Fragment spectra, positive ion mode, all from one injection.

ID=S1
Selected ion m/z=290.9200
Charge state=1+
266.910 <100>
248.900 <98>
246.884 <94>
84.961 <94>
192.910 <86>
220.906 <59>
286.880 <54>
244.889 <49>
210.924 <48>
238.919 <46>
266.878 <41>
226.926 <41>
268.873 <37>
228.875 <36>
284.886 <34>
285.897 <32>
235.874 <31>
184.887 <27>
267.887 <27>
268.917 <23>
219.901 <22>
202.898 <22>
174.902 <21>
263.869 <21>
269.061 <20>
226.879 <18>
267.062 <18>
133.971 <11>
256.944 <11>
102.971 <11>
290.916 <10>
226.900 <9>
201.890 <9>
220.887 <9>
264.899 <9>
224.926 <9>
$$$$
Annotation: Likely inorganic or metal-containing ion. Retention 8.0 min.

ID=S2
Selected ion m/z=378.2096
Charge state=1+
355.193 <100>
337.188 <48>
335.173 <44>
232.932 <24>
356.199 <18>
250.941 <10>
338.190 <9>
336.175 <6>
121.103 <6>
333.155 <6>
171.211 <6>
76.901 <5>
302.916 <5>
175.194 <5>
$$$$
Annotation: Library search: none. No confident formula. Fragments with one fitting formula: 171.211 C12H27+, 121.103 C9H13+. Retention 8.3 min.

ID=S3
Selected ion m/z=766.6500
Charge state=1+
493.388 <100> (C30H53O5+)
109.101 <67> (C8H13+)
577.519 <52> (C37H69O4+ (C9H19NO3 lost))
467.373 <49> (C28H51O5+)
95.086 <34> (C7H11+)
494.392 <34>
81.070 <29> (C6H9+)
468.375 <23>
83.087 <20> (C6H11+)
578.522 <20>
173.118 <16> (C9H17O3+)
121.101 <12> (C9H13+)
97.102 <11> (C7H13+)
85.102 <10> (C6H13+)
135.119 <10>
117.091 <9> (C6H13O2+)
265.257 <8>
89.061 <7>
110.106 <7>
155.109 <6>
93.071 <6>
87.045 <6> (C4H7O2+)
111.118 <5> (C8H15+)
133.087 <5>
119.087 <4> (C9H11+)
123.118 <4> (C9H15+)
91.055 <4>
493.323 <4>
447.354 <3>
157.124 <3>
149.134 <3>
175.135 <3>
107.087 <3>
99.082 <3>
79.055 <3>
239.239 <2>
$$$$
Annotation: Tentative composition C46H88NO7+. Retention 6.1 min.

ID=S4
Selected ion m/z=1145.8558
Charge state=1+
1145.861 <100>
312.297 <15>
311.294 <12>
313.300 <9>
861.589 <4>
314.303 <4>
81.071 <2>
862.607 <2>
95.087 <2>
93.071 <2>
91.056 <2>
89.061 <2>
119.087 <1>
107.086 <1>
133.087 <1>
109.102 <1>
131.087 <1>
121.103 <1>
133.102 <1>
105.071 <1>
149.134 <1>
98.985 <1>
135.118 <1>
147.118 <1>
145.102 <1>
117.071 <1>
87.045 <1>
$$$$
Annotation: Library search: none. No confident formula. Fragments with one fitting formula: 133.087 C6H13O3+, 131.087 C10H11+, 119.087 C9H11+, 109.102 C8H13+, 107.086 C8H11+, 95.087 C7H11+, 93.071 C7H9+, 91.056 C7H7+, 89.061 C4H9O2+, 81.071 C6H9+. Retention 6.6 min.

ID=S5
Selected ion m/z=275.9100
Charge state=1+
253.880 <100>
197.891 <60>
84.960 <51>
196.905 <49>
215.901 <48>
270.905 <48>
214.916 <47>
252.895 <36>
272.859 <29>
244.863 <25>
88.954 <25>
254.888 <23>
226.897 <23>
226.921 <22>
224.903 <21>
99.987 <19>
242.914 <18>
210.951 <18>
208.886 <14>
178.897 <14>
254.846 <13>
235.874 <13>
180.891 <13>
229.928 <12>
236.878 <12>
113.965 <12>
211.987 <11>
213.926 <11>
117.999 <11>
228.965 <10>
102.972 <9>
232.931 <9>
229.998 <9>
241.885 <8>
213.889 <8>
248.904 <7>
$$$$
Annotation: Likely inorganic or metal-containing ion. Retention 7.9 min.

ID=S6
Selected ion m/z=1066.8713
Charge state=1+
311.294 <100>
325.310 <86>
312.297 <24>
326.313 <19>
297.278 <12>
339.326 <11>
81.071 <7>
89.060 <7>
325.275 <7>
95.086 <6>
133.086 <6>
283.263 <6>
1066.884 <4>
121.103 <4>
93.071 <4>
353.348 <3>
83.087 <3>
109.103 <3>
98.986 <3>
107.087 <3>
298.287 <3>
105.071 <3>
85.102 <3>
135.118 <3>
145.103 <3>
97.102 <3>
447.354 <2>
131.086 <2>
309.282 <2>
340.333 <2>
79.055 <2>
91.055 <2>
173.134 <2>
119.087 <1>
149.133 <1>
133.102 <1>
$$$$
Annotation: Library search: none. No confident formula. Fragments with one fitting formula: 95.086 C7H11+, 89.060 C4H9O2+, 81.071 C6H9+. Retention 6.1 min.

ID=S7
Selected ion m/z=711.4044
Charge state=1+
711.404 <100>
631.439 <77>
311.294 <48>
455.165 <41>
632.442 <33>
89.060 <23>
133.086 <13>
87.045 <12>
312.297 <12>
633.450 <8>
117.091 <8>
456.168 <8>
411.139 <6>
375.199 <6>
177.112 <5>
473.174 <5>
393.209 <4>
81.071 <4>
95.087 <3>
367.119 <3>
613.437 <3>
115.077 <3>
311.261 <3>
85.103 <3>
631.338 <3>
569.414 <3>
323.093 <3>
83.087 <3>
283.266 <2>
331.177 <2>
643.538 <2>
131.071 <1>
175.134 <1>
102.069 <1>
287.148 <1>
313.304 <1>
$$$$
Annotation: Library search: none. No confident formula. Precursor loses HPO3 to 631.439. Fragments with one fitting formula: 89.060 C4H9O2+, 87.045 C4H7O2+. Often a marker: 89.060 (polyethylene glycol unit); isomers are possible. Retention 5.7 min.

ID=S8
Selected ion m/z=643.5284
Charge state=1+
643.527 <100> (precursor)
311.294 <83> (C20H39O2+)
89.060 <10>
117.091 <9> (C6H13O2+)
283.263 <7> (C18H35O2+)
133.086 <6>
175.133 <4> (C9H19O3+)
95.086 <3> (C7H11+)
85.102 <3>
407.168 <3>
81.070 <3>
87.045 <3>
177.112 <2>
109.101 <2>
233.174 <2>
83.086 <2>
97.101 <2>
124.999 <2>
115.075 <2>
98.984 <1>
168.076 <1>
339.326 <1>
$$$$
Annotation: Tentative composition C39H72NaO5+. Retention 5.9 min.

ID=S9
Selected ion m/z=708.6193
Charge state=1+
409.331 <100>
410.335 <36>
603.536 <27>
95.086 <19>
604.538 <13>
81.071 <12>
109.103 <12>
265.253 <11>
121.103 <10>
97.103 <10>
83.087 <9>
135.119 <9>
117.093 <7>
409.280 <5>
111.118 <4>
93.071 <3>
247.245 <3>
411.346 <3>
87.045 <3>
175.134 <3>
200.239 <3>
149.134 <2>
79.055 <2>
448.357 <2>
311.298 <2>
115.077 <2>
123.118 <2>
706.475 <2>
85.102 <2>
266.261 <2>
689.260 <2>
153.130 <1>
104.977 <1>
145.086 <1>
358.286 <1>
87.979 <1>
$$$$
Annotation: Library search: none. No confident formula. Fragments with one fitting formula: 135.119 C10H15+, 121.103 C9H13+, 117.093 C6H13O2+, 97.103 C7H13+, 95.086 C7H11+, 83.087 C6H11+, 81.071 C6H9+. Retention 7.5 min.

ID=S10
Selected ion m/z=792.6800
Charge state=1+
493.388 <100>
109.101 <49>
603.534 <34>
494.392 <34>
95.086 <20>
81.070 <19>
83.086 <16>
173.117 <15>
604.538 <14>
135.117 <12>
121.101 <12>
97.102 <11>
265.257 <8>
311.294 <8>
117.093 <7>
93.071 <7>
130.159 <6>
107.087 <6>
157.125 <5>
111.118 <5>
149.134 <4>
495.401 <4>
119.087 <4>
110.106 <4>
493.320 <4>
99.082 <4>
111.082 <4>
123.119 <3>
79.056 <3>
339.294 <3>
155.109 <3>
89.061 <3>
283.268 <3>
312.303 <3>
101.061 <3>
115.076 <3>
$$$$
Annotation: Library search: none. No confident formula. Fragments with one fitting formula: 130.159 C8H20N+, 121.101 C9H13+, 117.093 C6H13O2+, 109.101 C8H13+, 107.087 C8H11+, 97.102 C7H13+, 95.086 C7H11+, 93.071 C7H9+, 83.086 C6H11+, 81.070 C6H9+. Retention 6.3 min.

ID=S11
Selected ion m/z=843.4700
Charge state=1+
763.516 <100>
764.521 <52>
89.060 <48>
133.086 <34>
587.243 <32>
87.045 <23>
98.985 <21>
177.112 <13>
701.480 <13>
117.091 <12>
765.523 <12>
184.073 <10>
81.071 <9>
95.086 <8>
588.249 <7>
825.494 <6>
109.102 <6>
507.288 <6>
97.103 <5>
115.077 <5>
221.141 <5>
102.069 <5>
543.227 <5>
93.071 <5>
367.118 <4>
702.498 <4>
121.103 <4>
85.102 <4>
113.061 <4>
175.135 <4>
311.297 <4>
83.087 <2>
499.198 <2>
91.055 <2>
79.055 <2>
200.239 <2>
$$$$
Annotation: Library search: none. No confident formula. Fragments with one fitting formula: 115.077 C6H11O2+, 109.102 C8H13+, 97.103 C7H13+, 95.086 C7H11+, 89.060 C4H9O2+, 87.045 C4H7O2+, 81.071 C6H9+. Often a marker: 89.060 (polyethylene glycol unit); isomers are possible. Retention 5.6 min.

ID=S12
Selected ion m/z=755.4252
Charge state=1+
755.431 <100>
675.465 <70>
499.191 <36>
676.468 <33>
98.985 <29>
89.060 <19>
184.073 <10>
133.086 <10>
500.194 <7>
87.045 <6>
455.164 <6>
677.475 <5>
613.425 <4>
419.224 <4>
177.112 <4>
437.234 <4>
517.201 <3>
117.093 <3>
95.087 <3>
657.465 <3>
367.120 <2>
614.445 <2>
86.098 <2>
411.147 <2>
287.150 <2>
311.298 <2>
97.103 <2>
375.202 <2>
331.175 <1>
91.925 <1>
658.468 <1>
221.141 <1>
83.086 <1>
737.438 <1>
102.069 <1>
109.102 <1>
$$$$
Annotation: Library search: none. Candidate ion formulas, none certain: C43H64O9P+ (94% of fragment height). Fragments with one fitting formula: 89.060 C4H9O2+, 87.045 C4H7O2+. Often a marker: 89.060 (polyethylene glycol unit); isomers are possible. Retention 5.7 min.

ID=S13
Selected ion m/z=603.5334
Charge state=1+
603.534 <100> (precursor)
95.086 <52> (C7H11+)
98.985 <48>
81.070 <43> (C6H9+)
83.086 <36> (C6H11+)
264.268 <35>
121.101 <30> (C9H13+)
109.101 <30> (C8H13+)
97.102 <30> (C7H13+)
135.117 <21> (C10H15+)
265.257 <18>
93.070 <14> (C7H9+)
107.086 <12> (C8H11+)
149.132 <11> (C11H17+)
123.117 <11> (C9H15+)
111.117 <10> (C8H15+)
79.055 <9> (C6H7+)
247.246 <8>
311.294 <8> (C20H39O2+)
85.102 <7> (C6H13+)
447.354 <6>
111.082 <4> (C7H11O+)
163.150 <4>
282.283 <4>
110.106 <4>
252.272 <3>
312.300 <3>
137.133 <2> (C10H17+)
266.259 <2>
165.165 <2> (C12H21+)
236.240 <2>
82.074 <2>
139.113 <2>
89.061 <2>
97.066 <2>
125.097 <1>
$$$$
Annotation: Likely formula C39H72O5 ([M+H-H2O]+, ion C39H71O4+). Likely class: Glycerolipids. Retention 6.3 min.

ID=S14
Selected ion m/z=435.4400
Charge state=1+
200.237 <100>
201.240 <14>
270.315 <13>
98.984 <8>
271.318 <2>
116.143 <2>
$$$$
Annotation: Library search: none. Candidate ion formulas, none certain: C27H55N4+ (64% of fragment height). Retention 7.7 min.

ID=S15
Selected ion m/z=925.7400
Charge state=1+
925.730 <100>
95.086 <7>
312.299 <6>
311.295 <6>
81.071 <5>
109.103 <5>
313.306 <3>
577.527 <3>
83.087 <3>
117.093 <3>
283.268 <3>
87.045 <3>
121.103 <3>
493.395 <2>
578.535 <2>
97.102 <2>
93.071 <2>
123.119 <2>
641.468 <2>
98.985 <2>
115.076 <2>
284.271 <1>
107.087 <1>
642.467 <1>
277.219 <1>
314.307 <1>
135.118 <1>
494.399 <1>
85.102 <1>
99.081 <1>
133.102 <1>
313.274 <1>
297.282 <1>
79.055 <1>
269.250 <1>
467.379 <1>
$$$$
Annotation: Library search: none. No confident formula. Fragments with one fitting formula: 135.118 C10H15+, 133.102 C10H13+, 123.119 C9H15+, 121.103 C9H13+, 117.093 C6H13O2+, 115.076 C6H11O2+, 109.103 C8H13+, 107.087 C8H11+, 97.102 C7H13+, 95.086 C7H11+, 93.071 C7H9+, 87.045 C4H7O2+, 85.102 C6H13+, 83.087 C6H11+, 81.071 C6H9+, 79.055 C6H7+. Retention 6.5 min.

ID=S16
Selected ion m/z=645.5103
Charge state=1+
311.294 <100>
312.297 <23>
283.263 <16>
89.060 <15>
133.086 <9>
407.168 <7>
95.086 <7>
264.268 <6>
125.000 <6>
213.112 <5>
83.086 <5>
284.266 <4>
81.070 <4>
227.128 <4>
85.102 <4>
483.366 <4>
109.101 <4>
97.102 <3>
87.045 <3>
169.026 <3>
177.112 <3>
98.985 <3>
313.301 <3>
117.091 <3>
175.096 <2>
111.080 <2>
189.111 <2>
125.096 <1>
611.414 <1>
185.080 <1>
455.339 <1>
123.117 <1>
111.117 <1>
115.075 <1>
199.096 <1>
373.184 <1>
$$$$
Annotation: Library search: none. No confident formula. Fragments with one fitting formula: 95.086 C7H11+, 89.060 C4H9O2+. Often a marker: 89.060 (polyethylene glycol unit); isomers are possible. Retention 5.8 min.

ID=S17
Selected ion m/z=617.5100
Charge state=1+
617.510 <100> (precursor)
125.000 <26>
89.060 <24>
133.086 <16>
169.026 <11>
455.337 <10>
117.093 <9> (C6H13O2+)
213.112 <9>
95.086 <7> (C7H11+)
101.060 <7> (C5H9O2+)
83.086 <6> (C6H11+)
85.102 <6> (C6H13+)
283.263 <6> (C18H35O2+)
81.070 <5> (C6H9+)
98.985 <5>
87.045 <5> (C4H7O2+)
97.103 <5> (C7H13+)
109.103 <5> (C8H13+)
177.115 <4>
175.099 <3>
175.135 <3>
363.147 <3>
407.175 <3>
135.118 <3> (C10H15+)
229.931 <3>
227.130 <3> (C12H19O4+)
456.344 <2>
79.055 <2> (C6H7+)
189.115 <2>
233.177 <2> (C12H25O4+)
111.046 <2> (C6H7O2+)
427.311 <1>
93.071 <1> (C7H9+)
311.299 <1>
583.389 <1>
111.082 <1> (C7H11O+)
$$$$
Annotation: Tentative composition C37H70NaO5+. Retention 5.6 min.

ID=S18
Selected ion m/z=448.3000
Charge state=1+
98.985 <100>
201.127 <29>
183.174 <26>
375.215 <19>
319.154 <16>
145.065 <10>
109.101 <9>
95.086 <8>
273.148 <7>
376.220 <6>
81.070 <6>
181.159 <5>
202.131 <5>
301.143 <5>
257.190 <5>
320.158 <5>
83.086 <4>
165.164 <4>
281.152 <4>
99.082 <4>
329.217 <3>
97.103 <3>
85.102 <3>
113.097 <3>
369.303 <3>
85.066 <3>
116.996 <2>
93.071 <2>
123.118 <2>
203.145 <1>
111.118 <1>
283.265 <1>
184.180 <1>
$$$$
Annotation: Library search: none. No confident formula. Fragments with one fitting formula: 109.101 C8H13+, 95.086 C7H11+, 81.070 C6H9+. Retention 5.6 min.

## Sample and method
Mass spectrometer: Q Exactive
Sample metadata: run type: blank
Title: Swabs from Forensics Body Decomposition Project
Keywords: Corpse, Swab, Decomposition
